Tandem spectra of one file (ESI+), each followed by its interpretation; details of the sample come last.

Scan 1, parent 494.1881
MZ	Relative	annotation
82.923	2
85.029	24	C4H5O2+
97.029	3
97.910	2
127.039	13	C6H7O3+
145.050	20	C6H9O4+
153.055	100	C8H9O3+
163.061	5	C6H11O5+
320.113	3
433.210	3
-> [M+NH4]+ of C20H28O13; a weak lead is COC(=O)c1ccc(OC2OC(CO)C(O)C(O)C2OC2OC(CO)C(O)C(O)C2O)cc1 or something close to it. Eluted at 3.1 min.

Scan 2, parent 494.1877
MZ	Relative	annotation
85.029	14	C4H5O2+
97.029	4
121.029	2
127.039	6	C6H7O3+
145.050	11	C6H9O4+
153.055	100	C8H9O3+
163.060	2
-> [M+NH4]+ of C20H28O13; a weak lead is COC(=O)c1ccc(OC2OC(CO)C(O)C(O)C2OC2OC(CO)C(O)C(O)C2O)cc1 or something close to it. Eluted at 3.5 min.

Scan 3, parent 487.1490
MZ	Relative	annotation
74.006	4
101.958	4
159.139	4
219.017	5
272.799	5
287.044	36
297.100	10	C18H14N2NaO+
305.054	64
366.205	6
441.143	100	C24H22N2NaO5+
-> Tentative composition C25H24N2NaO7+. Another ion of the same compound would help confirm this. Eluted at 3.2 min.

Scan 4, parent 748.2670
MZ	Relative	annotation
107.049	12	C7H7O+
121.029	100	C7H5O2+
139.039	19	C7H7O3+
145.050	5	C6H9O4+
245.081	11	C14H13O4+
265.071	19	C13H13O6+
283.081	38	C13H15O7+
298.854	4
419.940	4
445.135	10	C19H25O12+
-> Likely formula C32H42O19 ([M+NH4]+, ion C32H46NO19+). Likely class: Organooxygen compounds. Eluted at 3.4 min.

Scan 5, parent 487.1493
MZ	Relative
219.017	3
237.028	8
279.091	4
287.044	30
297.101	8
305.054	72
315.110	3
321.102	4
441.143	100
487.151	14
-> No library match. Candidate ion formulas, none certain: C27H23N2O7+ (90% of fragment height). Top candidate: [M+H]+ of C27H22N2O7. Assuming C27H23N2O7+: peaks explained: 441.143 C26H21N2O5+, 305.054 C17H9N2O4+, 297.101 C20H13N2O+, 279.091 C20H11N2+. Losses from the precursor: CH2O2 to 441.143. Eluted at 3.2 min.

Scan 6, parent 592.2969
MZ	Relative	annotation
149.096	8	C10H13O+
187.112	7	C13H15O+
205.122	23	C13H17O2+
223.133	100	C13H19O3+
385.185	12	C19H29O8+
592.294	6	precursor
-> Likely formula C27H42O13 ([M+NH4]+, ion C27H46NO13+). This scan alone may not settle the call. Eluted at 4.0 min.

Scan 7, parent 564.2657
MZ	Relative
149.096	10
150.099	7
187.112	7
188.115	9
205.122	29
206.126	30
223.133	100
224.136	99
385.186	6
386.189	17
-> Ion formula C25H42NO13+; adduct and structure open. This scan alone may not settle the call. Eluted at 4.0 min.

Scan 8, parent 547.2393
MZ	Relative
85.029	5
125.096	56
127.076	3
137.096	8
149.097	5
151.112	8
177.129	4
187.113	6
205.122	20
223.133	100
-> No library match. No confident formula. Losses from the precursor: C12H20O10 to 223.133. By mass alone: 151.112 C10H15O+, 149.097 C10H13O+, 137.096 C9H13O+, 125.096 C8H13O+. Eluted at 3.5 min.

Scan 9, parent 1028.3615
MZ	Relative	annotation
107.049	67	C7H7O+
121.029	100	C7H5O2+
127.039	5	C6H7O3+
139.039	22	C7H7O3+
145.050	4
247.060	2
265.070	19	C13H13O6+
283.081	67	C13H15O7+
389.122	3
445.134	15	C19H25O12+
-> Likely formula C46H58O25 ([M+NH4]+, ion C46H62NO25+). Likely class: Organooxygen compounds. Eluted at 4.1 min.

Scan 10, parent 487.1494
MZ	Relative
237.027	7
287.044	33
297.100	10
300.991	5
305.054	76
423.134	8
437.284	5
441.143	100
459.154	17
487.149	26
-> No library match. Candidate ion formulas, none certain: C27H23N2O7+ (76% of fragment height). Top candidate: [M+H]+ of C27H22N2O7. Assuming C27H23N2O7+: fragments: 459.154 C26H23N2O6+, 441.143 C26H21N2O5+, 423.134 C26H19N2O4+. Losses from the precursor: CO to 459.154, CH2O2 to 441.143. Eluted at 3.2 min.

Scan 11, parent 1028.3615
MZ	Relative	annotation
97.029	2
107.049	72	C7H7O+
121.029	100	C7H5O2+
127.039	4	C6H7O3+
139.039	19	C7H7O3+
145.050	4	C6H9O4+
265.071	19	C13H13O6+
283.081	71	C13H15O7+
389.123	3
445.134	14	C19H25O12+
-> Likely formula C46H58O25 ([M+NH4]+, ion C46H62NO25+). Likely class: Organooxygen compounds. Eluted at 4.1 min.

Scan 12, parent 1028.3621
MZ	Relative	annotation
97.029	3
107.049	69	C7H7O+
121.029	100	C7H5O2+
127.039	6	C6H7O3+
139.039	21	C7H7O3+
145.050	4
265.071	19	C13H13O6+
283.081	67	C13H15O7+
389.121	3
445.134	15	C19H25O12+
-> Likely formula C46H58O25 ([M+NH4]+, ion C46H62NO25+). Likely class: Organooxygen compounds. Eluted at 4.1 min.

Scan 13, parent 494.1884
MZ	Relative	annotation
85.029	25	C4H5O2+
97.029	5	C5H5O2+
127.039	13	C6H7O3+
145.049	24	C6H9O4+
153.055	100	C8H9O3+
163.060	7	C6H11O5+
325.916	3
406.359	3
426.184	6
460.499	3
-> [M+NH4]+ of C20H28O13; a weak lead is COC(=O)c1ccc(OC2OC(CO)C(O)C(O)C2OC2OC(CO)C(O)C(O)C2O)cc1 or something close to it. Eluted at 3.1 min.

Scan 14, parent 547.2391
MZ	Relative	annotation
85.029	6	C4H5O2+
127.039	3
145.049	4
149.096	17	C10H13O+
175.112	2
187.112	14	C13H15O+
205.122	52	C13H17O2+
223.133	100	C13H19O3+
385.185	4
-> Tentative composition C25H39O13+. This scan alone may not settle the call. Eluted at 4.0 min.

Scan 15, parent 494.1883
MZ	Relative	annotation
85.029	23	C4H5O2+
91.039	2
97.029	5	C5H5O2+
109.029	2
121.029	3
127.039	9	C6H7O3+
145.049	19	C6H9O4+
153.055	100	C8H9O3+
163.060	4
-> [M+NH4]+ of C20H28O13; a weak lead is COC(=O)c1ccc(OC2OC(CO)C(O)C(O)C2OC2OC(CO)C(O)C(O)C2O)cc1 or something close to it. Eluted at 3.5 min.

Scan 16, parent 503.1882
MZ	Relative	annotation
81.034	6	C5H5O+
82.993	4
85.029	8	C4H5O2+
207.077	41	C10H11N2O3+
323.124	52	C15H19N2O6+
341.134	100	C15H21N2O7+
462.139	5
-> Likely formula C21H30N2O12 ([M+H]+, ion C21H31N2O12+). Eluted at 3.3 min.

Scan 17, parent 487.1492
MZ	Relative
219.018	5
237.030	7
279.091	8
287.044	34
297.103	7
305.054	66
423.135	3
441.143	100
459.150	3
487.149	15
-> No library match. Candidate ion formulas, none certain: C19H27N4O9S+ (87% of fragment height); C24H29ClNaO7+ (87% of fragment height). Losses from the precursor: CH2O2 to 441.143. Eluted at 3.2 min.

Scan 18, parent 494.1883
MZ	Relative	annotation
85.029	25	C4H5O2+
88.104	2
97.029	7	C5H5O2+
127.039	13	C6H7O3+
145.049	15	C6H9O4+
153.055	100	C8H9O3+
163.060	3
349.403	3
428.768	3
-> [M+NH4]+ of C20H28O13; a weak lead is COC(=O)c1ccc(OC2OC(CO)C(O)C(O)C2OC2OC(CO)C(O)C(O)C2O)cc1 or something close to it. Eluted at 3.1 min.

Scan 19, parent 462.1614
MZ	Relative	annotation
85.029	16	C4H5O2+
97.029	4
107.050	100	C7H7O+
127.039	7	C6H7O3+
145.050	10	C6H9O4+
177.040	10	C6H9O6+
203.108	4
235.136	3
247.132	16	C15H19O3+
265.143	49	C15H21O4+
-> Tentative composition C19H28NO12+. Eluted at 3.4 min.

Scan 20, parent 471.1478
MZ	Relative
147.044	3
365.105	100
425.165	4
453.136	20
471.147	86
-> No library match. Candidate ion formulas, none certain: C19H28NaO12+ (79% of fragment height); C16H27N2O14+ (84% of fragment height). Top candidate: [M+Na]+ of C19H28O12. Assuming C19H28NaO12+: peaks explained: 453.136 C19H26NaO11+, 365.105 C12H22NaO11+. Losses from the precursor: H2O to 453.136. Eluted at 3.2 min.

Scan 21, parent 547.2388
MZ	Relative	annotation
85.029	4
127.039	3
145.050	4
149.096	16	C10H13O+
175.112	2
177.128	2
187.112	14	C13H15O+
205.122	46	C13H17O2+
223.133	100	C13H19O3+
385.187	3
-> Tentative composition C25H39O13+. This scan alone may not settle the call. Eluted at 4.0 min.

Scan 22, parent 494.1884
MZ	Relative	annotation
61.937	2
85.029	24	C4H5O2+
97.029	4	C5H5O2+
121.028	3
127.039	8	C6H7O3+
145.050	17	C6H9O4+
153.055	100	C8H9O3+
163.061	4
-> [M+NH4]+ of C20H28O13; a weak lead is COC(=O)c1ccc(OC2OC(CO)C(O)C(O)C2OC2OC(CO)C(O)C(O)C2O)cc1 or something close to it. Eluted at 3.1 min.

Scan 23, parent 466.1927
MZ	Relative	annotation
85.029	10	C4H5O2+
97.029	3
107.050	90	C7H7O+
124.076	2
127.039	4
145.050	10	C6H9O4+
153.055	2
163.061	4
251.092	3
425.178	100
-> Likely formula C19H28O12 ([M+NH4]+, ion C19H32NO12+). Eluted at 3.2 min.

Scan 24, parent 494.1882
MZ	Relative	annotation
85.029	23	C4H5O2+
91.040	3
97.029	4	C5H5O2+
107.050	3
109.147	2
127.039	11	C6H7O3+
145.050	22	C6H9O4+
153.055	100	C8H9O3+
163.060	6	C6H11O5+
-> [M+NH4]+ of C20H28O13; a weak lead is COC(=O)c1ccc(OC2OC(CO)C(O)C(O)C2OC2OC(CO)C(O)C(O)C2O)cc1 or something close to it. Eluted at 3.1 min.

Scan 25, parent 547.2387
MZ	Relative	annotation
85.029	5	C4H5O2+
127.039	3
145.049	4	C6H9O4+
149.096	20	C10H13O+
175.112	3
177.127	3
187.112	14	C13H15O+
205.122	52	C13H17O2+
223.133	100	C13H19O3+
385.184	3
-> Ion formula C25H39O13+; adduct and structure open. This scan alone may not settle the call. Eluted at 4.0 min.

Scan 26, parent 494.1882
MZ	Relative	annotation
85.029	25	C4H5O2+
88.113	2
97.029	4	C5H5O2+
121.029	3
127.039	10	C6H7O3+
145.050	16	C6H9O4+
153.055	100	C8H9O3+
171.114	3
259.928	3
439.871	2
-> [M+NH4]+ of C20H28O13; a weak lead is COC(=O)c1ccc(OC2OC(CO)C(O)C(O)C2OC2OC(CO)C(O)C(O)C2O)cc1 or something close to it. Eluted at 3.1 min.

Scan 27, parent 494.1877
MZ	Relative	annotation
85.029	14	C4H5O2+
97.029	3
121.029	3
127.039	6	C6H7O3+
145.050	11	C6H9O4+
153.055	100	C8H9O3+
163.060	2
-> [M+NH4]+ of C20H28O13; a weak lead is COC(=O)c1ccc(OC2OC(CO)C(O)C(O)C2OC2OC(CO)C(O)C(O)C2O)cc1 or something close to it. Eluted at 3.5 min.

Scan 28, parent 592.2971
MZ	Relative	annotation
70.973	4
149.096	4	C10H13O+
205.122	17	C13H17O2+
223.133	100	C13H19O3+
385.186	12	C19H29O8+
-> Likely formula C27H42O13 ([M+NH4]+, ion C27H46NO13+). This scan alone may not settle the call. Eluted at 4.0 min.

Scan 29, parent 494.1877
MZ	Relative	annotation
85.029	18	C4H5O2+
97.029	4
121.028	3
127.039	7	C6H7O3+
145.050	15	C6H9O4+
153.055	100	C8H9O3+
163.060	3
-> [M+NH4]+ of C20H28O13; a weak lead is COC(=O)c1ccc(OC2OC(CO)C(O)C(O)C2OC2OC(CO)C(O)C(O)C2O)cc1 or something close to it. Eluted at 3.5 min.

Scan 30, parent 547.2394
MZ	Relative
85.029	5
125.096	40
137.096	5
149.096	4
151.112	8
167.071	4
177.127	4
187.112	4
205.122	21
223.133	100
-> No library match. Candidate ion formulas, none certain: C25H39O13+ (82% of fragment height). Assuming C25H39O13+: peaks explained: 223.133 C13H19O3+, 205.122 C13H17O2+, 187.112 C13H15O+, 177.127 C12H17O+, 151.112 C10H15O+, 149.096 C10H13O+, 137.096 C9H13O+, 125.096 C8H13O+, 85.029 C4H5O2+. Losses from the precursor: C12H20O10 to 223.133. Eluted at 3.6 min.

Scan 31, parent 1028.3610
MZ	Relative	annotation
97.029	2
107.049	68	C7H7O+
121.029	100	C7H5O2+
127.039	4	C6H7O3+
139.039	19	C7H7O3+
145.050	4
265.071	19	C13H13O6+
283.081	69	C13H15O7+
389.122	3
445.134	15	C19H25O12+
-> Likely formula C46H58O25 ([M+NH4]+, ion C46H62NO25+). Likely class: Organooxygen compounds. Eluted at 4.0 min.

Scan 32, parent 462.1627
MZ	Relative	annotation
85.029	12	C4H5O2+
97.029	3
107.049	100	C7H7O+
109.029	2
127.039	7	C6H7O3+
145.050	9	C6H9O4+
177.040	12	C6H9O6+
247.132	3
265.144	11	C15H21O4+
283.081	3
-> Tentative composition C19H28NO12+. Eluted at 3.3 min.

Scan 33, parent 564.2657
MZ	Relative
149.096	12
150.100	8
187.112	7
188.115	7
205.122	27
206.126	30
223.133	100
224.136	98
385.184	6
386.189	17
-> Ion formula C25H42NO13+; adduct and structure open. This scan alone may not settle the call. Eluted at 4.0 min.

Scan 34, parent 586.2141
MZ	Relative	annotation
85.029	8	C4H5O2+
107.050	13	C7H7O+
127.039	5	C6H7O3+
145.049	6	C6H9O4+
153.091	9	C9H13O2+
191.143	8	C13H19O+
193.159	12	C13H21O+
209.154	7	C13H21O2+
211.170	5	C13H23O2+
245.081	100	C14H13O4+
-> Likely Mulberroside A, OCC1OC(Oc2cc(O)cc(C=Cc3ccc(OC4OC(CO)C(O)C(O)C4O)cc3O)c2)C(O)C(O)C1O or a close isomer (C26H32O14, [M+NH4]+). Likely class: Stilbenes. Eluted at 3.5 min.
Structure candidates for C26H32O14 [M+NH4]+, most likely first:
  Mulberroside A, OCC1OC(Oc2cc(O)cc(C=Cc3ccc(OC4OC(CO)C(O)C(O)C4O)cc3O)c2)C(O)C(O)C1O, p=27%
  Piceatannol 3,4'-diglucoside, OCC1OC(Oc2cc(O)cc(C=Cc3ccc(OC4OC(CO)C(O)C(O)C4O)c(O)c3)c2)C(O)C(O)C1O, p=9%
  not listed, p=64%

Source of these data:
Sample origin: Vanilla planifolia
Acquired on: Orbitrap Fusion
Setting: botanical garden, adult live plants
Material: leaf
Study: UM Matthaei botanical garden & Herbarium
Keywords: Plant peptides
Accession: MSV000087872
